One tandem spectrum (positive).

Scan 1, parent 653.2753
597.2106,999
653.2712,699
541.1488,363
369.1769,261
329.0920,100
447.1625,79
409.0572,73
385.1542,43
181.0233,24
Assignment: Formula candidates: C29H50O12PS+, score 0.24. Mass differences fit C4H8 to 597.2106. Observed at 28.9 min.

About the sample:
Sample origin: Homo sapiens
Mass spectrometer: LTQ Orbitrap Velos
Strain: Calu-3
Time: 48 h
Method: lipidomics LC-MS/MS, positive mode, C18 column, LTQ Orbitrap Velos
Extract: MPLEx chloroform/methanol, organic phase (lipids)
Treatment: pandemic H1N1 influenza virus (Cal04)
Material: cultured lung cells, lipid extract
Title: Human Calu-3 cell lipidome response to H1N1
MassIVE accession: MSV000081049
